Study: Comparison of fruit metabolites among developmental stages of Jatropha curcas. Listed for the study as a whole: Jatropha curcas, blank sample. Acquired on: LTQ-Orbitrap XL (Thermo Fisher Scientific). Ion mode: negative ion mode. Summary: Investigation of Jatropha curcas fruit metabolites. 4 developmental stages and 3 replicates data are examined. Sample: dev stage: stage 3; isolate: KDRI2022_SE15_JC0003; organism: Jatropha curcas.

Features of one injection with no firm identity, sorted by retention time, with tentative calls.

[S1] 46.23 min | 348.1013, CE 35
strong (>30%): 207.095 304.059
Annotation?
Tentatively Ampicillin, CC1(C)SC2C(NC(=O)C(N)c3ccccc3)C(=O)N2C1C(=O)O or a related isomer (C16H19N3O4S, [M-H]-). A better scan would help confirm this.
Ranked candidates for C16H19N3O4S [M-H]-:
- 0.56 Ampicillin, CC1(C)SC2C(NC(=O)C(N)c3ccccc3)C(=O)N2C1C(=O)O
- 0.06 CC1(C)SC2CN(NC(=O)Cc3ccccc3)C(=O)N2C1C(=O)O
- 0.06 Penicillin T, CC1(C)SC2C(NC(=O)Cc3ccc(N)cc3)C(=O)N2C1C(=O)O
- 0.04 cephradine, CC1=C(C(=O)O)N2C(=O)C(NC(=O)C(N)C3=CCC=CC3)C2SC1
- 0.28 other
Peak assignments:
- 207.095 = C11H15N2S-

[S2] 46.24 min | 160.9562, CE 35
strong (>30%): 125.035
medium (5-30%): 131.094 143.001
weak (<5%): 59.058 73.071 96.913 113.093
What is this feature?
Tentative composition C6H3Cl2O-. A better scan would help confirm this. Much of the strong signal is not assigned to this ion.

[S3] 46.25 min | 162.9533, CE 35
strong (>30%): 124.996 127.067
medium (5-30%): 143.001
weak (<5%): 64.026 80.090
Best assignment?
Tentative composition C6H3Cl2O-. The selected precursor is its M+2 isotope peak.

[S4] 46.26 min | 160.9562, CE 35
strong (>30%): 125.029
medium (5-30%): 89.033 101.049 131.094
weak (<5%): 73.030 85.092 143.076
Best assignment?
Tentative composition C6H3Cl2O-. A better scan would help confirm this. Much of the strong signal is not assigned to this ion.

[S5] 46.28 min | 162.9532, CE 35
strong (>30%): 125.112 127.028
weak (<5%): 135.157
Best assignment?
Tentative composition C6H3Cl2O-. The selected precursor is its M+2 isotope peak.

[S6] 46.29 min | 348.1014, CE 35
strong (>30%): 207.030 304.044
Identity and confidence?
Tentatively Ampicillin, CC1(C)SC2C(NC(=O)C(N)c3ccccc3)C(=O)N2C1C(=O)O or a related isomer (C16H19N3O4S, [M-H]-). A better scan would help confirm this.
Ranked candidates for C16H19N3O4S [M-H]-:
- 0.68 Ampicillin, CC1(C)SC2C(NC(=O)C(N)c3ccccc3)C(=O)N2C1C(=O)O
- 0.03 Penicillin T, CC1(C)SC2C(NC(=O)Cc3ccc(N)cc3)C(=O)N2C1C(=O)O
- 0.29 other

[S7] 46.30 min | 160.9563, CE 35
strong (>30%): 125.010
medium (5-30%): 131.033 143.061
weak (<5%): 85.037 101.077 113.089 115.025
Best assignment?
Tentative composition C6H3Cl2O-. A better scan would help confirm this. Much of the strong signal is not assigned to this ion.

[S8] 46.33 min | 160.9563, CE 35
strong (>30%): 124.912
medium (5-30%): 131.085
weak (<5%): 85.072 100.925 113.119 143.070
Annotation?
Tentative composition C6H3Cl2O-. A better scan would help confirm this. Much of the strong signal is not assigned to this ion.

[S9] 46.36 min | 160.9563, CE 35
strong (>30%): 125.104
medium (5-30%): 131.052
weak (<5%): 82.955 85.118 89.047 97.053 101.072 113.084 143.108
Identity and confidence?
Tentative composition C6H3Cl2O-. A better scan would help confirm this. Much of the strong signal is not assigned to this ion.

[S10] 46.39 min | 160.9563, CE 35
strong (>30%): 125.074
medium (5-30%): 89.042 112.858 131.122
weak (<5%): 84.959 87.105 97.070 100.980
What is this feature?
Tentative composition C6H3Cl2O-. A better scan would help confirm this. Much of the strong signal is not assigned to this ion.

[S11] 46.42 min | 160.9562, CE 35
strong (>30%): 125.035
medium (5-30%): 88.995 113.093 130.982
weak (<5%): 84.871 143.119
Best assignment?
Tentative composition C6H3Cl2O-. A better scan would help confirm this. Much of the strong signal is not assigned to this ion.

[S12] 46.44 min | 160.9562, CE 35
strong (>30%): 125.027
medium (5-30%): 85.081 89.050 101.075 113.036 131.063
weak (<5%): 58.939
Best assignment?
The ion is C6H3Cl2O-. Possibly formed in the source. Much of the strong signal is not assigned to this ion.

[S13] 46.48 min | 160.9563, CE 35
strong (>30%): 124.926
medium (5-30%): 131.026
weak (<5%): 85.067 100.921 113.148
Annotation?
Tentative composition C6H3Cl2O-. Possibly formed in the source. Much of the strong signal is not assigned to this ion.

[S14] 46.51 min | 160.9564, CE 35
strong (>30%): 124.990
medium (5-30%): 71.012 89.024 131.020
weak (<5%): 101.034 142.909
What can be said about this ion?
The ion is C6H3Cl2O-. Possibly formed in the source. Much of the strong signal is not assigned to this ion.

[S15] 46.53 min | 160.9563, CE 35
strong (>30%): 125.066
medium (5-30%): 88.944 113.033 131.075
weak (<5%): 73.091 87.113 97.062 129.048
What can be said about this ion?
Tentative composition C6H3Cl2O-. A better scan would help confirm this. Much of the strong signal is not assigned to this ion.

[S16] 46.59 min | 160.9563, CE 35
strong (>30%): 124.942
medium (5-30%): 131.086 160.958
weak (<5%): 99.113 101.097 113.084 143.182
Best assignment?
Tentative composition C6H3Cl2O-. A better scan would help confirm this. Much of the strong signal is not assigned to this ion.

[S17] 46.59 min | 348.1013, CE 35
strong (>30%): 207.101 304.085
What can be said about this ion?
Tentatively Ampicillin, CC1(C)SC2C(NC(=O)C(N)c3ccccc3)C(=O)N2C1C(=O)O or a related isomer (C16H19N3O4S, [M-H]-). A better scan would help confirm this.
Ranked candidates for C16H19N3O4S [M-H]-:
- 0.56 Ampicillin, CC1(C)SC2C(NC(=O)C(N)c3ccccc3)C(=O)N2C1C(=O)O
- 0.06 CC1(C)SC2CN(NC(=O)Cc3ccccc3)C(=O)N2C1C(=O)O
- 0.06 Penicillin T, CC1(C)SC2C(NC(=O)Cc3ccc(N)cc3)C(=O)N2C1C(=O)O
- 0.04 cephradine, CC1=C(C(=O)O)N2C(=O)C(NC(=O)C(N)C3=CCC=CC3)C2SC1
- 0.28 other

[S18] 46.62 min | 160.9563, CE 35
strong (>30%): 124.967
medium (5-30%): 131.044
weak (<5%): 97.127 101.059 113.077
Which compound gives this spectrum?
Tentative composition C6H3Cl2O-. A better scan would help confirm this. Much of the strong signal is not assigned to this ion.

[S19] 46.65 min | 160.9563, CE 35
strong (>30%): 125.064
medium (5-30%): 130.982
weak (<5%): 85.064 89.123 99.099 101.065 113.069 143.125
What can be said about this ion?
Tentative composition C6H3Cl2O-. A better scan would help confirm this. Much of the strong signal is not assigned to this ion.

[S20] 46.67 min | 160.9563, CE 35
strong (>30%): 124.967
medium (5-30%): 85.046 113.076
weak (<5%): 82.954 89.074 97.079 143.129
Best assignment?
Tentative composition C6H3Cl2O-. A better scan would help confirm this. Much of the strong signal is not assigned to this ion.

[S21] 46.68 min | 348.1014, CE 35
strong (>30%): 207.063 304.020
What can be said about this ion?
Tentative composition C16H18N3O4S-. A better scan would help confirm this. Much of the strong signal is not assigned to this ion.

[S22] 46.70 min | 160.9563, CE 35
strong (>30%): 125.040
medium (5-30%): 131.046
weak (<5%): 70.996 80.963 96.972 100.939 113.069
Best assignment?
Tentative composition C6H3Cl2O-. A better scan would help confirm this. Much of the strong signal is not assigned to this ion.

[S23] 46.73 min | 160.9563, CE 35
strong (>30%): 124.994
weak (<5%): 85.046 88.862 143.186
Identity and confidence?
Tentative composition C6H3Cl2O-. A better scan would help confirm this. Much of the strong signal is not assigned to this ion.

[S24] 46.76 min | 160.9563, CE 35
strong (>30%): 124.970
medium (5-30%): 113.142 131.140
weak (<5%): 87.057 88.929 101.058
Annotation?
Tentative composition C6H3Cl2O-. A better scan would help confirm this. Much of the strong signal is not assigned to this ion.

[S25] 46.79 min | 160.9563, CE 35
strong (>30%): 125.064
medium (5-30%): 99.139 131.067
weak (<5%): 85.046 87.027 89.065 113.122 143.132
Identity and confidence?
Tentative composition C6H3Cl2O-. A better scan would help confirm this. Much of the strong signal is not assigned to this ion.

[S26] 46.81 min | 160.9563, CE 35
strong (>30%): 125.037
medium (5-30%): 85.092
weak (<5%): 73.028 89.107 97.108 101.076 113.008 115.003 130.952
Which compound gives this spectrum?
Tentative composition C6H3Cl2O-. A better scan would help confirm this. Much of the strong signal is not assigned to this ion.

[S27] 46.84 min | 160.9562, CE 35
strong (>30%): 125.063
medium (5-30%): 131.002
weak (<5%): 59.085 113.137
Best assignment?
Tentative composition C6H3Cl2O-. A better scan would help confirm this. Much of the strong signal is not assigned to this ion.

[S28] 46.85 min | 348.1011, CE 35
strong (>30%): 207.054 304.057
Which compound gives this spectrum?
Tentatively Ampicillin, CC1(C)SC2C(NC(=O)C(N)c3ccccc3)C(=O)N2C1C(=O)O or a related isomer (C16H19N3O4S, [M-H]-). A better scan would help confirm this.
Ranked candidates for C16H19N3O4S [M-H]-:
- 0.56 Ampicillin, CC1(C)SC2C(NC(=O)C(N)c3ccccc3)C(=O)N2C1C(=O)O
- 0.06 CC1(C)SC2CN(NC(=O)Cc3ccccc3)C(=O)N2C1C(=O)O
- 0.06 Penicillin T, CC1(C)SC2C(NC(=O)Cc3ccc(N)cc3)C(=O)N2C1C(=O)O
- 0.04 cephradine, CC1=C(C(=O)O)N2C(=O)C(NC(=O)C(N)C3=CCC=CC3)C2SC1
- 0.28 other

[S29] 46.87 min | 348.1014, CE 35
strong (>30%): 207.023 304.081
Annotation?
Tentatively Ampicillin, CC1(C)SC2C(NC(=O)C(N)c3ccccc3)C(=O)N2C1C(=O)O or a related isomer (C16H19N3O4S, [M-H]-). A better scan would help confirm this.
Ranked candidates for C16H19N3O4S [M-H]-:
- 0.56 Ampicillin, CC1(C)SC2C(NC(=O)C(N)c3ccccc3)C(=O)N2C1C(=O)O
- 0.06 CC1(C)SC2CN(NC(=O)Cc3ccccc3)C(=O)N2C1C(=O)O
- 0.06 Penicillin T, CC1(C)SC2C(NC(=O)Cc3ccc(N)cc3)C(=O)N2C1C(=O)O
- 0.04 cephradine, CC1=C(C(=O)O)N2C(=O)C(NC(=O)C(N)C3=CCC=CC3)C2SC1
- 0.28 other
Peak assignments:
- 207.023 = C9H7N2O2S-
